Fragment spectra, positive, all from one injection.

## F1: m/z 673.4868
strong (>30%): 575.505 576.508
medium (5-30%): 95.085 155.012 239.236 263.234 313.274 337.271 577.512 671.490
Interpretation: Fragments with one fitting formula: 95.085 C7H11+. No formula scored well. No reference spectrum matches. Retention time: 618 s.

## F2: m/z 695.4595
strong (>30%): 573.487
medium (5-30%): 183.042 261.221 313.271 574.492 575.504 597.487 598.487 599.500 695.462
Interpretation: Best ion formula, uncertain: C37H69NaO8P+. Another ion of the same compound would help confirm this. Retention time: 658 s.

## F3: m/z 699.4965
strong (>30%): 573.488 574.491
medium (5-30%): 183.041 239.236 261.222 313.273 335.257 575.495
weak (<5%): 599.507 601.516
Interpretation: Composition C39H72O8P+; not identified further. Retention time: 639 s.

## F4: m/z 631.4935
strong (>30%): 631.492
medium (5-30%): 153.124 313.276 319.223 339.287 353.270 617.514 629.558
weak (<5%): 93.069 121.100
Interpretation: Fragments with one fitting formula: 121.100 C9H13+, 93.069 C7H9+. No formula scored well. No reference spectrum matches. Retention time: 670 s.

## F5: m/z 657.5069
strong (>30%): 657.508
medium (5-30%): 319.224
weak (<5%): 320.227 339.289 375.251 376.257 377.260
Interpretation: Best ion formula, uncertain: C39H70NaO6+. Retention time: 668 s.
Assigned peaks: 657.508 C39H70NaO6+ precursor; 339.289 C21H39O3+; 319.224 C18H32NaO3+

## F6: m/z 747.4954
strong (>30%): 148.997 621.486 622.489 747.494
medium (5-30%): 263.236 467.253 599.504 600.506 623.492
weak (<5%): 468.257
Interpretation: Tentatively CCCCCC=CCC=CCCCCCCCC(=O)OCC(COP(=O)(O)OCC)OC(=O)CCCCCCCC=CCC=CCCCCC or a related isomer (C41H73O8P, [M+Na]+). Confidence 0.52. Retention time: 655 s.
Assigned peaks: 747.494 C41H73NaO8P+ precursor; 263.236 C18H31O+; 148.997 C2H7NaO4P+
Candidates for C41H73O8P [M+Na]+, with the chance of each: CCCCCC=CCC=CCCCCCCCC(=O)OCC(COP(=O)(O)OCC)OC(=O)CCCCCCCC=CCC=CCCCCC: 0.52; CCCC=CCC=CCCCCCCCC(=O)OCC(COP(=O)(O)OCC)OC(=O)CCCCCCCCCC=CCC=CCCCCC: 0.07; CCCCC=CCC=CCCCCCCCC(=O)OCC(COP(=O)(O)OCC)OC(=O)CCCCCCCC=CCC=CCCCCCC: 0.03; not listed: 0.38

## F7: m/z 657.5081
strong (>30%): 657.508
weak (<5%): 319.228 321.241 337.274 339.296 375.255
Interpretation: Composition C39H70NaO6+; not identified further. This scan alone may not settle the call. Retention time: 666 s.

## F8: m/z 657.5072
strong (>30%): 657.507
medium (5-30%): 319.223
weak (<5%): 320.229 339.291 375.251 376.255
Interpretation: Best ion formula, uncertain: C39H70NaO6+. Retention time: 670 s.
Assigned peaks: 657.507 C39H70NaO6+ precursor; 375.251 C23H35O4+; 319.223 C18H32NaO3+

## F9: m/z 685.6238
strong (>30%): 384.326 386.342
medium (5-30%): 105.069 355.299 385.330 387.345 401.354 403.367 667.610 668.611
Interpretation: Best ion formula, uncertain: C44H81N2O3+. Retention time: 665 s.

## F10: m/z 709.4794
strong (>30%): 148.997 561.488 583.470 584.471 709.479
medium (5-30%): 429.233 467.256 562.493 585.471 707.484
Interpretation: Likely formula C38H71O8P ([M+Na]+, ion C38H71NaO8P+). This scan alone may not settle the call. Confidence 0.86. Retention time: 683 s.
Assigned peaks: 709.479 C38H71NaO8P+ precursor; 561.488 C36H65O4+; 148.997 C2H7NaO4P+
Candidates for C38H71O8P [M+Na]+, with the chance of each: CCCCCC=CCC=CCCCCCCCC(=O)OC(COC(=O)CCCCCCCCCCCCCC)COP(=O)(O)OCC: 0.15; CCCCC=CCC=CCCCCCCCC(=O)OC(COC(=O)CCCCCCCCCCCCCCC)COP(=O)(O)OCC: 0.12; CCCC=CCC=CCCCCCCCC(=O)OC(COC(=O)CCCCCCCCCCCCCCCC)COP(=O)(O)OCC: 0.05; CCCCC=CCCCCCCCC(=O)OCC(COP(=O)(O)OCC)OC(=O)CCCCCCCC=CCCCCCCCCC: 0.04; CCCC=CCCCCCCCC(=O)OCC(COP(=O)(O)OCC)OC(=O)CCCCCCCCCC=CCCCCCCCC: 0.03; not listed: 0.61

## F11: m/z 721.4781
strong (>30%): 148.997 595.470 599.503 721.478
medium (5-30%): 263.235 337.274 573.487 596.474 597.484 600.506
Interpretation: Best ion formula, uncertain: C39H71NaO8P+. Confidence 0.88. Retention time: 667 s.
Assigned peaks: 721.478 C39H71NaO8P+ precursor; 597.484 C37H66NaO4+; 573.487 C37H65O4+; 337.274 C21H37O3+; 263.235 C18H31O+; 148.997 C2H7NaO4P+

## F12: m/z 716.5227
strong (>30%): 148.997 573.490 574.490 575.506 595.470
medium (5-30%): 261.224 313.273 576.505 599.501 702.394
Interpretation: Best ion formula, uncertain: C39H75NO8P+. Retention time: 634 s.

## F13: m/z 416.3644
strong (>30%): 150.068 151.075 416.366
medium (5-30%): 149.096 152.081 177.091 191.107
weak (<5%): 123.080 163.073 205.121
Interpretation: Fragments with one fitting formula: 152.081 C7H10N3O+, 149.096 C10H13O+. No formula scored well. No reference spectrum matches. Retention time: 648 s.

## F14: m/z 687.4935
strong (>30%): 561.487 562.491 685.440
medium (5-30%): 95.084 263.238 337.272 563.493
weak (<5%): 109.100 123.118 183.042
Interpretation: Likely formula C38H71O8P ([M+H]+, ion C38H72O8P+). Retention time: 686 s.

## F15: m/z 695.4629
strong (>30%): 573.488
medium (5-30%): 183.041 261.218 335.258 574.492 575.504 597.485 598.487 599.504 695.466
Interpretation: Best ion formula, uncertain: C37H69NaO8P+. Another ion of the same compound would help confirm this. Retention time: 652 s.

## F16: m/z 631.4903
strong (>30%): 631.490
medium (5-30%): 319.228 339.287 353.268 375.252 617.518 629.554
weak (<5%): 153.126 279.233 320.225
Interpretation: Composition C37H68NaO6+; not identified further. This scan alone may not settle the call. Retention time: 667 s.

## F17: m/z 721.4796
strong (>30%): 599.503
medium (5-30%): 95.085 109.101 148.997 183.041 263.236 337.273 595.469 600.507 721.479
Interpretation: Best ion formula, uncertain: C39H71NaO8P+. Retention time: 635 s.

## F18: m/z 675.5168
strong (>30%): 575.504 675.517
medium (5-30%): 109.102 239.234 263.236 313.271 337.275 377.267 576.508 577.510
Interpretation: Best ion formula, uncertain: C39H72NaO7+. This scan alone may not settle the call. Retention time: 642 s.

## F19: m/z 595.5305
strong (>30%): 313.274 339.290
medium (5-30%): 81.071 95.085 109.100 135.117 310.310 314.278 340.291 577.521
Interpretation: Composition C37H71O5+; not identified further. Retention time: 661 s.

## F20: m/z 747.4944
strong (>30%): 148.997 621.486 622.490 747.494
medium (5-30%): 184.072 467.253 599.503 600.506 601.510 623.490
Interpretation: Tentatively CCCCCC=CCC=CCCCCCCCC(=O)OCC(COP(=O)(O)OCC)OC(=O)CCCCCCCC=CCC=CCCCCC or a related isomer (C41H73O8P, [M+Na]+). Confidence 0.52. Retention time: 622 s.
Assigned peaks: 747.494 C41H73NaO8P+ precursor; 621.486 C34H70O7P+; 599.503 C39H67O4+; 184.072 C9H12O4+•; 148.997 C2H7NaO4P+
Candidates for C41H73O8P [M+Na]+, with the chance of each: CCCCCC=CCC=CCCCCCCCC(=O)OCC(COP(=O)(O)OCC)OC(=O)CCCCCCCC=CCC=CCCCCC: 0.52; CCCC=CCC=CCCCCCCCC(=O)OCC(COP(=O)(O)OCC)OC(=O)CCCCCCCCCC=CCC=CCCCCC: 0.07; CCCCC=CCC=CCCCCCCCC(=O)OCC(COP(=O)(O)OCC)OC(=O)CCCCCCCC=CCC=CCCCCCC: 0.03; not listed: 0.38

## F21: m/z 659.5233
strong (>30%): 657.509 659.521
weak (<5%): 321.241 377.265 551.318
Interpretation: Composition C39H72NaO6+; not identified further. This scan alone may not settle the call. Retention time: 661 s.

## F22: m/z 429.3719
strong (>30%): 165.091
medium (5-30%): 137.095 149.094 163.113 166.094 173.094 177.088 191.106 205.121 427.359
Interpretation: Composition C29H49O2+; not identified further. This scan alone may not settle the call. Confidence 0.94. Retention time: 614 s.
Assigned peaks: 205.121 C13H17O2+; 191.106 C12H15O2+; 165.091 C10H13O2+; 137.095 C9H13O+
Candidates for C29H48O2 [M+H]+, with the chance of each: C=C(C)CCCC(C)CCCC(C)CCCC1(C)CCc2c(C)c(O)c(C)c(C)c2O1: 0.30; C=C(C)C(CCC(C)CCCC(C)C)CCC1(C)CCc2c(C)c(O)c(C)c(C)c2O1: 0.03; not listed: 0.67

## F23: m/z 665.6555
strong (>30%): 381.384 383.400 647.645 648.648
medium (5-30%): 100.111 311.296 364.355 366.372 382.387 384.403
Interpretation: Likely formula C42H84N2O3 ([M+H]+, ion C42H85N2O3+). Confidence 0.99. Retention time: 679 s.
Assigned peaks: 647.645 C42H83N2O2+ (H2O lost); 381.384 C24H49N2O+; 366.372 C24H48NO+; 364.355 C24H46NO+; 100.111 C6H14N+
Candidates for C42H84N2O3 [M+H]+, with the chance of each: CCCCCCCCCCCCCCCCCC(=O)NCCCCCCNC(=O)CCCCCCCCCCC(O)CCCCCC (in silico): 0.19; not listed: 0.81

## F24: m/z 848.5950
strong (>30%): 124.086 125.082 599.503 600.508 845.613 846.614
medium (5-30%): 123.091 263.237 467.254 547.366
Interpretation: Fragments with one fitting formula: 124.086 C6H10N3+, 123.091 C7H11N2+. No formula scored well. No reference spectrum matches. Retention time: 628 s.

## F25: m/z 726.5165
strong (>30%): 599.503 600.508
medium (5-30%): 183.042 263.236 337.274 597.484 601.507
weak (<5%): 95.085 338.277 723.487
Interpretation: Best ion formula, uncertain: C41H74O8P+. What was isolated is the M+1 isotope of that ion. Confidence 0.50. Retention time: 676 s.

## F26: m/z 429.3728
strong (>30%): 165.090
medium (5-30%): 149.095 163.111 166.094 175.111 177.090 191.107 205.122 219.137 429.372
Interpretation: Likely formula C29H48O2 ([M+H]+, ion C29H49O2+). Confidence 0.73. Retention time: 630 s.
Assigned peaks: 429.372 C29H49O2+ precursor; 219.137 C14H19O2+; 205.122 C13H17O2+; 191.107 C12H15O2+; 177.090 C11H13O2+; 175.111 C12H15O+; 165.090 C10H13O2+; 163.111 C11H15O+; 149.095 C10H13O+
Candidates for C29H48O2 [M+H]+, with the chance of each: C=C(C)CCCC(C)CCCC(C)CCCC1(C)CCc2c(C)c(O)c(C)c(C)c2O1: 0.30; C=C(C)C(CCC(C)CCCC(C)C)CCC1(C)CCc2c(C)c(O)c(C)c(C)c2O1: 0.03; not listed: 0.67

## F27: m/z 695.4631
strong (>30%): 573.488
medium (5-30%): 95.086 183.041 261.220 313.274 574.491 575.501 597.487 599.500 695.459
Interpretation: Composition C37H69NaO8P+; not identified further. This scan alone may not settle the call. Retention time: 620 s.

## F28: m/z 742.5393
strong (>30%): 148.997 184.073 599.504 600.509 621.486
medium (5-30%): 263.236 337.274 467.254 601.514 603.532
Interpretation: Composition C41H77NO8P+; not identified further. Retention time: 614 s.

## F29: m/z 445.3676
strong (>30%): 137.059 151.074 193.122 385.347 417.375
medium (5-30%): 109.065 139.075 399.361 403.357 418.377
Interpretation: Best ion formula, uncertain: C29H49O3+. Confidence 0.55. Retention time: 617 s.
Assigned peaks: 403.357 C27H47O2+ (C2H2O lost); 399.361 C28H47O+ (CH2O2 lost); 385.347 C27H45O+ (C2H4O2 lost); 193.122 C12H17O2+; 151.074 C9H11O2+; 139.075 C8H11O2+; 137.059 C8H9O2+; 109.065 C7H9O+

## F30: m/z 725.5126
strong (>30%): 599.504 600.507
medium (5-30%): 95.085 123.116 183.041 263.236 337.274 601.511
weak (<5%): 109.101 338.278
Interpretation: Composition C41H74O8P+; not identified further. Retention time: 646 s.

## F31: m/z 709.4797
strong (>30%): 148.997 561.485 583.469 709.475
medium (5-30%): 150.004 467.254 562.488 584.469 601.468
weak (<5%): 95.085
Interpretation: Likely formula C38H71O8P ([M+Na]+, ion C38H71NaO8P+). Class: Glycerophospholipids. Confidence 0.83. Retention time: 681 s.
Assigned peaks: 709.475 C38H71NaO8P+ precursor; 148.997 C2H7NaO4P+; 95.085 C7H11+
Candidates for C38H71O8P [M+Na]+, with the chance of each: CCCCCC=CCC=CCCCCCCCC(=O)OC(COC(=O)CCCCCCCCCCCCCC)COP(=O)(O)OCC: 0.19; CCCCC=CCC=CCCCCCCCC(=O)OC(COC(=O)CCCCCCCCCCCCCCC)COP(=O)(O)OCC: 0.14; CCCC=CCC=CCCCCCCCC(=O)OC(COC(=O)CCCCCCCCCCCCCCCC)COP(=O)(O)OCC: 0.06; CCCCC=CCCCCCCCC(=O)OCC(COP(=O)(O)OCC)OC(=O)CCCCCCCC=CCCCCCCCCC: 0.05; CCCC=CCCCCCCCC(=O)OCC(COP(=O)(O)OCC)OC(=O)CCCCCCCCCC=CCCCCCCCC: 0.03; not listed: 0.53

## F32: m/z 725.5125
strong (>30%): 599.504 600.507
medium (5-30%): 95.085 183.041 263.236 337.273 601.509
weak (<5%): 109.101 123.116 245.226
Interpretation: Likely formula C41H73O8P ([M+H]+, ion C41H74O8P+). Confidence 0.98. Retention time: 617 s.
Assigned peaks: 599.504 C39H67O4+; 337.273 C21H37O3+; 263.236 C18H31O+; 183.041 C5H12O5P+; 123.116 C9H15+; 109.101 C8H13+; 95.085 C7H11+
Candidates for C41H73O8P [M+H]+, with the chance of each: CCCCCC=CCC=CCCCCCCCC(=O)OCC(COP(=O)(O)OCC)OC(=O)CCCCCCCC=CCC=CCCCCC: 0.30; CCC=CCC=CCC=CCCCCCCCCCC(=O)OC(COC(=O)CCCCCCCC=CCCCCCC)COP(=O)(O)OCC: 0.09; not listed: 0.61

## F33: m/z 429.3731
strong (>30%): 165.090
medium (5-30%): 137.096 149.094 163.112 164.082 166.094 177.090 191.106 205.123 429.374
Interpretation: Likely formula C29H48O2 ([M+H]+, ion C29H49O2+). Class: Prenol lipids. Confidence 0.74. Retention time: 669 s.
Assigned peaks: 429.374 C29H49O2+ precursor; 191.106 C12H15O2+; 177.090 C11H13O2+; 165.090 C10H13O2+; 163.112 C11H15O+; 137.096 C9H13O+
Candidates for C29H48O2 [M+H]+, with the chance of each: C=C(C)CCCC(C)CCCC(C)CCCC1(C)CCc2c(C)c(O)c(C)c(C)c2O1: 0.30; C=C(C)C(CCC(C)CCCC(C)C)CCC1(C)CCc2c(C)c(O)c(C)c(C)c2O1: 0.03; not listed: 0.67

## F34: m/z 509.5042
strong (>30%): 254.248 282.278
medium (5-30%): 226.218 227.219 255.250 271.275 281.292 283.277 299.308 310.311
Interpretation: Tentatively N-[2-(tetradecanoylamino)ethyl]hexadecanamide, CCCCCCCCCCCCCCCC(=O)NCCNC(=O)CCCCCCCCCCCCC or a related isomer (C32H64N2O2, [M+H]+). This scan alone may not settle the call. Confidence 0.62. Retention time: 671 s.
Assigned peaks: 282.278 C18H36NO+; 254.248 C16H32NO+
Candidates for C32H64N2O2 [M+H]+, with the chance of each: N-[2-(tetradecanoylamino)ethyl]hexadecanamide, CCCCCCCCCCCCCCCC(=O)NCCNC(=O)CCCCCCCCCCCCC: 0.62; not listed: 0.38

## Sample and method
Source given for the study: food metagenome
Instrument: maXis
Preparation in this study: Ethanol extraction of food and beverage samples; C18 reversed-phase UHPLC; Bruker maXis Impact Q-TOF; positive polarity LC-MS/MS with ramped collision energies.
Study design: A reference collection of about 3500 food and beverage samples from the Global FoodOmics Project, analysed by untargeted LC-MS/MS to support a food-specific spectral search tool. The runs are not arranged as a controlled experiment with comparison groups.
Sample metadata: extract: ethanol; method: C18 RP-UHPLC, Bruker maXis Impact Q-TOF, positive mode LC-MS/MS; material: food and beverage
Dataset: Global Foodomics dataset 3500
Keywords: food
Accession: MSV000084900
